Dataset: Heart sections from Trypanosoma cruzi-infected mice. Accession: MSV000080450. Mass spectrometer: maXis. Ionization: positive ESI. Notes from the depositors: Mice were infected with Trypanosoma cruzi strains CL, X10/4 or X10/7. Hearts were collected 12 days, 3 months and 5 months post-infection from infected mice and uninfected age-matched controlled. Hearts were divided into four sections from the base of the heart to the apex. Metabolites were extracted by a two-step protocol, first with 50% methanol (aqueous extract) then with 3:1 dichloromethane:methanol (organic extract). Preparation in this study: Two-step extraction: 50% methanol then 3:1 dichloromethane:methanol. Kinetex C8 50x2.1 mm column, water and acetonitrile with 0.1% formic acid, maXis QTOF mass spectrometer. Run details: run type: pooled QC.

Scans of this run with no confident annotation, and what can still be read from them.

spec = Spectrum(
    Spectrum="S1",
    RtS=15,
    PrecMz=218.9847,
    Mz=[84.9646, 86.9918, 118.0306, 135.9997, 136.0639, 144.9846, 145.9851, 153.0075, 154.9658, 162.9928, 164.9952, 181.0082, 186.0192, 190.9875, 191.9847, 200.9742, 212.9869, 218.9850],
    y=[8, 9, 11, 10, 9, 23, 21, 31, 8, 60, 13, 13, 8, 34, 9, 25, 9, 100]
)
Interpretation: Ion formula probably C7H4N2NaO3S+. The call may need more than this one scan.

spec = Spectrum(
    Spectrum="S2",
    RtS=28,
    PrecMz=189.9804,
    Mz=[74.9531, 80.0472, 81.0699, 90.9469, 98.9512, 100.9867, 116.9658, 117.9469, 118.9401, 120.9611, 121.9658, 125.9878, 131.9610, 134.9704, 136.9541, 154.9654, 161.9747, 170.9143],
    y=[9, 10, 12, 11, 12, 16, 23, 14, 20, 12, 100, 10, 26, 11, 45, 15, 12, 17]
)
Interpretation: Likely inorganic or metal-containing ion. (p = 0.65)

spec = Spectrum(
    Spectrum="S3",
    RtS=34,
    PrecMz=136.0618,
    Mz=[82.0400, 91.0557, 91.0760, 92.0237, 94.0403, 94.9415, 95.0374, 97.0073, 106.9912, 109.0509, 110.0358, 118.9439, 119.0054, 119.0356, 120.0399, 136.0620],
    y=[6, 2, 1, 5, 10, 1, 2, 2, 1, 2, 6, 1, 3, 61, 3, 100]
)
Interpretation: Ion formula probably C5H6N5+. The call may need more than this one scan. (p = 0.82).
Peak formulas, by exact mass: m/z 82.0400 C3H4N3+ (C2H2N2 lost); m/z 92.0237 C4H2N3+ (CH4N2 lost); m/z 94.0403 C4H4N3+ (CH2N2 lost); m/z 119.0356 C5H3N4+ (NH3 lost); m/z 136.0620 precursor

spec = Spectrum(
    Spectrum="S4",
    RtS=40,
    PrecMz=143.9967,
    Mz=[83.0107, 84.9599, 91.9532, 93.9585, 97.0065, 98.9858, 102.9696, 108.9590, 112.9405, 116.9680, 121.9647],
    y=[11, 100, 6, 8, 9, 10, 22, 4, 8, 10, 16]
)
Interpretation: Likely inorganic or metal-containing ion. (p = 0.65)

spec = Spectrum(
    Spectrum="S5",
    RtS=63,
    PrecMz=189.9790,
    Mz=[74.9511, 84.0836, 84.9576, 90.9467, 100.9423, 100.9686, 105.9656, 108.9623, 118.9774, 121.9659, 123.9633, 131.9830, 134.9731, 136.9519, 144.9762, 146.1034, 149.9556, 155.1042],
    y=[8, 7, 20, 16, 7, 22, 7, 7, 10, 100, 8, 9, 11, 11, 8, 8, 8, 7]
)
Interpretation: Likely inorganic or metal-containing ion. (p = 0.65)

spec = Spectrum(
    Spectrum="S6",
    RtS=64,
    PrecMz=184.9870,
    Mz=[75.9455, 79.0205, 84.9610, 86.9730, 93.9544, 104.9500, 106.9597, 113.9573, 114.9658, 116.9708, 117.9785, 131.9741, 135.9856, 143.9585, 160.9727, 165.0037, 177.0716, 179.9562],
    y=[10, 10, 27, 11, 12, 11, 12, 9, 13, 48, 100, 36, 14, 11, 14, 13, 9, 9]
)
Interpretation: Likely inorganic or metal-containing ion. (p = 0.65)

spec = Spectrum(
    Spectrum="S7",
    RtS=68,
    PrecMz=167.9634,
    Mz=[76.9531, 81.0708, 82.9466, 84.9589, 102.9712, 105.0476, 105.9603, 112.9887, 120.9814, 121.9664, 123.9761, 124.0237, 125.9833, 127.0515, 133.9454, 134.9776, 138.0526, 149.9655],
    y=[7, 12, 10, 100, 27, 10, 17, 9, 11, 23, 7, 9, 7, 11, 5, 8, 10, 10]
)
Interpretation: Likely inorganic or metal-containing ion. (p = 0.80)

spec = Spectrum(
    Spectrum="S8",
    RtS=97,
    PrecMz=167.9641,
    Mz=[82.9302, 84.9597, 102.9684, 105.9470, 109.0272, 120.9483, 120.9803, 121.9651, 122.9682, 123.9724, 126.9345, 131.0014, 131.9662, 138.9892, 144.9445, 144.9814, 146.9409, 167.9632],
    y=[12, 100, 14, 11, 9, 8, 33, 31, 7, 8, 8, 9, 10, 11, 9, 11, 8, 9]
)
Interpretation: Likely inorganic or metal-containing ion. (p = 0.65)

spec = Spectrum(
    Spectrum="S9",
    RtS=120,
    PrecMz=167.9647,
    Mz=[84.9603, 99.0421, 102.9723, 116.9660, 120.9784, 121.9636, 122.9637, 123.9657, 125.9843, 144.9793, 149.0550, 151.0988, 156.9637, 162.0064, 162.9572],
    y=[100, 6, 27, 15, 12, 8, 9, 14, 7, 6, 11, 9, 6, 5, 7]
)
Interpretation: Likely inorganic or metal-containing ion. (p = 0.65)

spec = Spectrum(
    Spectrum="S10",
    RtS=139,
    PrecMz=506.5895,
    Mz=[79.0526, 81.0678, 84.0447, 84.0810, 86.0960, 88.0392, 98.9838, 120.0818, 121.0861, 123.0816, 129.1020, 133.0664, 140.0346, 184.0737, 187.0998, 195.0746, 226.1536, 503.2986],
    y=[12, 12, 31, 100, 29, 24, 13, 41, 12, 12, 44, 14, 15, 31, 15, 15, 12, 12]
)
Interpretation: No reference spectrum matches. No formula scored well. Small ions: 140.0346 C6H6NO3+, 88.0392 C3H6NO2+, 86.0960 C5H12N+, 84.0810 C5H10N+, 84.0447 C4H6NO+. Possible markers: 84.0810 (lysine or pipecolate immonium), 84.0447 (glutamate or glutamine fragment).

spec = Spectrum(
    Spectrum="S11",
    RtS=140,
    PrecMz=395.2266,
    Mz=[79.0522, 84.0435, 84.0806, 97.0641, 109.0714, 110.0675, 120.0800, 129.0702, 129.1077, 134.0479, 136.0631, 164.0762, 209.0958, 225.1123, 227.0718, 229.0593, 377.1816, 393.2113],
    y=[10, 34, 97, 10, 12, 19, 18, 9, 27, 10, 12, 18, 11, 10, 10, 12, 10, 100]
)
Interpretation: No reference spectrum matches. No formula scored well. Small ions: 129.0702 C10H9+, 84.0806 C5H10N+. Possible markers: 84.0806 (lysine or pipecolate immonium).

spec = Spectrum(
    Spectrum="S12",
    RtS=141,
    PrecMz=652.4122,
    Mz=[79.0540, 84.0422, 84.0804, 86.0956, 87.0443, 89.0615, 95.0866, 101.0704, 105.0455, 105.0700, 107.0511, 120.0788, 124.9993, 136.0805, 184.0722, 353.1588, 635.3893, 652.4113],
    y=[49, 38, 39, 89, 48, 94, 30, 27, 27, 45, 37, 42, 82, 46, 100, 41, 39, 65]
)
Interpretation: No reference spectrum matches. No formula scored well. Small ions: 105.0700 C8H9+, 101.0704 C4H9N2O+, 87.0443 C4H7O2+, 84.0804 C5H10N+, 79.0540 C6H7+. Possible markers: 84.0804 (lysine or pipecolate immonium).

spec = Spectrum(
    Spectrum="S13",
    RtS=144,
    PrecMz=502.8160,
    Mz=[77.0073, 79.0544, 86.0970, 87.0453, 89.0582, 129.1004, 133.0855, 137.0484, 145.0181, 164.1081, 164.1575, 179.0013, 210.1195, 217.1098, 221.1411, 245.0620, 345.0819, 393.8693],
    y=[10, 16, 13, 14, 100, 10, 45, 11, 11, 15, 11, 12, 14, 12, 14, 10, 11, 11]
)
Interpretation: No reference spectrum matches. No formula scored well. Small ions: 86.0970 C5H12N+, 79.0544 C6H7+.

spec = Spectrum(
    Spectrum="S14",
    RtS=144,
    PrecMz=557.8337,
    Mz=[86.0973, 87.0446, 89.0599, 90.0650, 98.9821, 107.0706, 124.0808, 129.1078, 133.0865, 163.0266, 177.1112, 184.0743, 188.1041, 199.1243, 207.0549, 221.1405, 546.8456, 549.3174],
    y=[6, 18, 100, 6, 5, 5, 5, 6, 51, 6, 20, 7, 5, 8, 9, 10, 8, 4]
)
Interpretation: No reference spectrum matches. No formula scored well. Small ions: 133.0865 C6H13O3+, 89.0599 C4H9O2+, 87.0446 C4H7O2+. Possible markers: 133.0865 (polyethylene glycol unit), 89.0599 (polyethylene glycol unit).

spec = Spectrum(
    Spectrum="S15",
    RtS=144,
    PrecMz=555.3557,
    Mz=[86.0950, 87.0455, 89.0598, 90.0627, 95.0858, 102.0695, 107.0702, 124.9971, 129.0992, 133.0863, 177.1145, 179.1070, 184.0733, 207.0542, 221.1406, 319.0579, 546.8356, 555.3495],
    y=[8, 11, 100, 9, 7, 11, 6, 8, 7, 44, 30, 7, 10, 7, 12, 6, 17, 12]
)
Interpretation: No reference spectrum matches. No formula scored well. Small ions: 133.0863 C6H13O3+, 107.0702 C4H11O3+, 95.0858 C7H11+, 89.0598 C4H9O2+. Possible markers: 133.0863 (polyethylene glycol unit), 89.0598 (polyethylene glycol unit).

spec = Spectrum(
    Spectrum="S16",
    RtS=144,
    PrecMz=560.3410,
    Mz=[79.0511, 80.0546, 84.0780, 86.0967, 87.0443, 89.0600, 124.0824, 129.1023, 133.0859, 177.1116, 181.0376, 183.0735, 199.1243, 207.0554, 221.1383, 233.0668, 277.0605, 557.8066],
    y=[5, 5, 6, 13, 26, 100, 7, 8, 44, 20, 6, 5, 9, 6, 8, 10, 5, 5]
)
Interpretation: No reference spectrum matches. No formula scored well. Small ions: 133.0859 C6H13O3+, 129.1023 C6H13N2O+, 89.0600 C4H9O2+, 87.0443 C4H7O2+, 86.0967 C5H12N+. Possible markers: 133.0859 (polyethylene glycol unit), 89.0600 (polyethylene glycol unit).

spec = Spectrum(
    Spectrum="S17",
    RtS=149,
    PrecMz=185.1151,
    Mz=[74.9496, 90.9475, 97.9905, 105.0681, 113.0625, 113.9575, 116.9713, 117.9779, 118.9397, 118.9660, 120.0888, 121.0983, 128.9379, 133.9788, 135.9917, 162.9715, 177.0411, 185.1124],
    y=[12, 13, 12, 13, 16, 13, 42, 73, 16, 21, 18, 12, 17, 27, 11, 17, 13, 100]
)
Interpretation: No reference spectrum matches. No formula scored well. Losses from the precursor: CH2O2 + H2O to 121.0983.

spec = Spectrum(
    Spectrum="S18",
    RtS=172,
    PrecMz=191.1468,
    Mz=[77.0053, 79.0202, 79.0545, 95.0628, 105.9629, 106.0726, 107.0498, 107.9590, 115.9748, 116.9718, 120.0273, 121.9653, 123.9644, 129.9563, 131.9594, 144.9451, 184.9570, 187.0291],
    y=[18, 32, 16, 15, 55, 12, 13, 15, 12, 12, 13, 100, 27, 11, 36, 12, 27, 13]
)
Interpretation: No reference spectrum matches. No formula scored well.

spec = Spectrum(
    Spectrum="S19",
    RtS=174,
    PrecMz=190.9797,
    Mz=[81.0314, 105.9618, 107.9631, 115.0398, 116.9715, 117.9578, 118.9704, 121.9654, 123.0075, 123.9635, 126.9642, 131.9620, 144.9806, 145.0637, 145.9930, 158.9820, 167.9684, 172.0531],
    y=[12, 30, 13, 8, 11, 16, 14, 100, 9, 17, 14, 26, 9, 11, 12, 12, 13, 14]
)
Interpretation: Likely inorganic or metal-containing ion. (p = 0.65)

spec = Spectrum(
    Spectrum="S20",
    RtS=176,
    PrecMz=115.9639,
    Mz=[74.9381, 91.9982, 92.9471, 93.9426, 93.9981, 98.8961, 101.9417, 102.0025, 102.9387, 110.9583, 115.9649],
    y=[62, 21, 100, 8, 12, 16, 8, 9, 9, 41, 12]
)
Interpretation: Likely inorganic or metal-containing ion. (p = 0.80)

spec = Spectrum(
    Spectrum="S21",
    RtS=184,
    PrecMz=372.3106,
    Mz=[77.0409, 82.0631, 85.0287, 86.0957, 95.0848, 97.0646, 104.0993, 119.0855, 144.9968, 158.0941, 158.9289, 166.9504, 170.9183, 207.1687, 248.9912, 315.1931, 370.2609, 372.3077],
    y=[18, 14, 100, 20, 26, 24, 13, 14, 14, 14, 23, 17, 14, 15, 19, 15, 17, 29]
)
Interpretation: Ion formula probably C21H42NO4+.

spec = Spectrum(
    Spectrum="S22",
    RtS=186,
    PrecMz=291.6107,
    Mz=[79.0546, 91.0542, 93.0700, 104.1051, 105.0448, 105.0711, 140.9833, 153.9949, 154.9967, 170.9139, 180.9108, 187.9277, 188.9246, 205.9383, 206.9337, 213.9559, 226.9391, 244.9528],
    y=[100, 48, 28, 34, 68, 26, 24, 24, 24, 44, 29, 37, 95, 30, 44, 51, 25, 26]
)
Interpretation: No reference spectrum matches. No formula scored well. Small ions: 91.0542 C7H7+, 79.0546 C6H7+. Possible markers: 91.0542 (benzyl or tropylium).

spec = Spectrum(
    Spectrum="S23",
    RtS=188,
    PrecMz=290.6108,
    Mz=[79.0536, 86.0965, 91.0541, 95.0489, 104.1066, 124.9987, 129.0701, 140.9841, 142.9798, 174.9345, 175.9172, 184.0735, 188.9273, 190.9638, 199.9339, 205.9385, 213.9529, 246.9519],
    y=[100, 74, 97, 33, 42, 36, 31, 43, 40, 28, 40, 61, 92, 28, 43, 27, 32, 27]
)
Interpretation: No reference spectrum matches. No formula scored well. Small ions: 86.0965 C5H12N+, 79.0536 C6H7+.

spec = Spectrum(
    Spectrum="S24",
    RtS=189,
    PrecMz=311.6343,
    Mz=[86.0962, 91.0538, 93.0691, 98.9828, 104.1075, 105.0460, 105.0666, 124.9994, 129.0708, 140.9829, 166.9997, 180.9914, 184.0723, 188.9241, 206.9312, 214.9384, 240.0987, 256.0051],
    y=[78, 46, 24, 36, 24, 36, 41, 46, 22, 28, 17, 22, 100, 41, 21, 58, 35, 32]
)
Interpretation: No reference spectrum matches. No formula scored well. Small ions: 104.1075 C5H14NO+, 91.0538 C7H7+, 86.0962 C5H12N+. Possible markers: 104.1075 (choline), 91.0538 (benzyl or tropylium).

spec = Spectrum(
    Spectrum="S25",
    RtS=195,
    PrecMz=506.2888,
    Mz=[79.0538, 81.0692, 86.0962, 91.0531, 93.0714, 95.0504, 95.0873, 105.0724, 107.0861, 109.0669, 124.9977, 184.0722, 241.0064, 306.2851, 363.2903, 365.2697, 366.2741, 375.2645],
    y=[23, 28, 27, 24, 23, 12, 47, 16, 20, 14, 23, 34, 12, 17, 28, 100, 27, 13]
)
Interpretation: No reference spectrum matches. No formula scored well. Losses from the precursor: C2H8NO4P to 365.2697. Small ions: 107.0861 C8H11+, 86.0962 C5H12N+, 81.0692 C6H9+, 79.0538 C6H7+.
